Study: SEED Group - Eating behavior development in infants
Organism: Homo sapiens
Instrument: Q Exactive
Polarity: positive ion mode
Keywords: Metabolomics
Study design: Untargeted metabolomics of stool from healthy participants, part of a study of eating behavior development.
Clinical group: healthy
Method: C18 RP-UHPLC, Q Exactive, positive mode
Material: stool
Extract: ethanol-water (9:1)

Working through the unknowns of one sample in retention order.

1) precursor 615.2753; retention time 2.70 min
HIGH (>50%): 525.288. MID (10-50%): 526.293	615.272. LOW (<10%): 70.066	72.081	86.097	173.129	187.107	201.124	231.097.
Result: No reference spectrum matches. No confident formula. Low-mass fragments fit 86.097 C5H12N+, 70.066 C4H8N+.

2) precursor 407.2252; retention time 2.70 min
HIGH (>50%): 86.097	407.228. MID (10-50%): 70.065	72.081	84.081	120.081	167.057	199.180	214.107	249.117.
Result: Ion C18H32N4NaO5+, likely [M+Na]+ of C18H32N4O5; structure open. Another ion of the same compound would help confirm this.
Assigned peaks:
- m/z 70.065 C4H8N+
- m/z 72.081 C4H10N+
- m/z 84.081 C5H10N+
- m/z 86.097 C5H12N+
- m/z 120.081 C8H10N+
- m/z 167.057 C6H7N4O2+
- m/z 199.180 C11H23N2O+
- m/z 214.107 C10H16NO4+ loss of C8H16N3NaO
- m/z 249.117 C6H18N4NaO5+ loss of C12H14
- m/z 407.228 C18H32N4NaO5+ precursor

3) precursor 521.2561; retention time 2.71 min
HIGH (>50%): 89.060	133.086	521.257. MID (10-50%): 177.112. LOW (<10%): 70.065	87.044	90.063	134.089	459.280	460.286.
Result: Ion C22H42NaO12+, likely [M+Na]+ of C22H42O12; structure open. Another ion of the same compound would help confirm this.
Assigned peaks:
- m/z 87.044 C4H7O2+
- m/z 89.060 C4H9O2+
- m/z 177.112 C8H17O4+
- m/z 521.257 C22H42NaO12+ precursor

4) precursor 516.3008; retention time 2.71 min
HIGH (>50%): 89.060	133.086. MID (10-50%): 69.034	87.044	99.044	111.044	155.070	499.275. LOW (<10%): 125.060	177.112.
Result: Tentative composition C22H46NO12+.
Chance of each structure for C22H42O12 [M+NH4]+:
- OCCOCCOCCOCCOC1COC2C(OCCOCCOCCOCCO)COC12 0.28
- O=C(CCCCC(=O)OCCOCCOCCOCCO)OCCOCCOCCOCCO 0.06
- OCCOCCOCCOCCOCCOC1COC2C(OCCOCCOCCO)COC12 (in silico) 0.03
- not listed 0.63
Assigned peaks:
- m/z 69.034 C4H5O+
- m/z 87.044 C4H7O2+
- m/z 89.060 C4H9O2+
- m/z 99.044 C5H7O2+
- m/z 111.044 C6H7O2+
- m/z 125.060 C7H9O2+
- m/z 155.070 C8H11O3+
- m/z 177.112 C8H17O4+
- m/z 499.275 C22H43O12+ loss of NH3

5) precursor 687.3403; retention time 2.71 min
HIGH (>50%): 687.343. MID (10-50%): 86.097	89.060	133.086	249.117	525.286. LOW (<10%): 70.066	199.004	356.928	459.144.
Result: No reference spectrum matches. No confident formula. Neutral losses: C6H10O5 to 525.286. Low-mass fragments fit 89.060 C4H9O2+, 86.097 C5H12N+, 70.066 C4H8N+.

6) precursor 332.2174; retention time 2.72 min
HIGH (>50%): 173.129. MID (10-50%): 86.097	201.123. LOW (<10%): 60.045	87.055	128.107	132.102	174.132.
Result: Tentatively Ser-Ile-Leu, CCC(C)C(NC(=O)C(N)CO)C(=O)NC(CC(C)C)C(=O)O or a related isomer (C15H29N3O5, [M+H]+). Class: Carboxylic acids and derivatives.
Chance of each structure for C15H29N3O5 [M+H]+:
- Ser-Ile-Ile, CCC(C)C(NC(=O)C(NC(=O)C(N)CO)C(C)CC)C(=O)O 0.16
- Ser-Ile-Leu, CCC(C)C(NC(=O)C(N)CO)C(=O)NC(CC(C)C)C(=O)O 0.10
- Ser-Leu-Leu, CC(C)CC(NC(=O)C(CC(C)C)NC(=O)C(N)CO)C(=O)O 0.04
- Ser-Leu-Ile, CCC(C)C(NC(=O)C(CC(C)C)NC(=O)C(N)CO)C(=O)O 0.04
- not listed 0.66
Assigned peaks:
- m/z 60.045 C2H6NO+
- m/z 86.097 C5H12N+
- m/z 87.055 C3H7N2O+
- m/z 128.107 C7H14NO+
- m/z 132.102 C6H14NO2+
- m/z 173.129 C8H17N2O2+ loss of C7H13NO3
- m/z 201.123 C9H17N2O3+ loss of C6H13NO2

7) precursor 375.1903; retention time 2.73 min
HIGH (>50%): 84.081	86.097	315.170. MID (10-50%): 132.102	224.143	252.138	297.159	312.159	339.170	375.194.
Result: Ion C20H27N2O5+, likely [M+H]+ of C20H26N2O5; structure open.
Assigned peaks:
- m/z 84.081 C5H10N+
- m/z 86.097 C5H12N+
- m/z 132.102 C6H14NO2+
- m/z 224.143 C16H18N+ loss of C4H9NO5
- m/z 252.138 C17H18NO+ loss of C3H9NO4
- m/z 297.159 C18H21N2O2+ loss of C2H6O3
- m/z 312.159 C19H22NO3+ loss of CH5NO2
- m/z 315.170 C18H23N2O3+ loss of C2H4O2
- m/z 339.170 C20H23N2O3+ loss of 2 H2O
- m/z 375.194 C20H27N2O5+ precursor

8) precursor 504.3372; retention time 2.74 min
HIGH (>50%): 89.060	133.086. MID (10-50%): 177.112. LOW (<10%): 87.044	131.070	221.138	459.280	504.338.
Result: [M+NH4]+ of C22H46O11; best candidate, uncertain: CCOCCOCCOCCOCCOCCOCCOCCOCCOCCOCCO. Class: Organooxygen compounds.
Chance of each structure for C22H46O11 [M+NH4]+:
- CCOCCOCCOCCOCCOCCOCCOCCOCCOCCOCCO 0.64
- OCCOCCOCCOCCOCCCCOCCOCCOCCOCCOCCO 0.03
- not listed 0.33
Assigned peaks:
- m/z 87.044 C4H7O2+
- m/z 89.060 C4H9O2+
- m/z 177.112 C8H17O4+
- m/z 459.280 C20H43O11+ loss of C2H7N
- m/z 504.338 C22H50NO11+ precursor
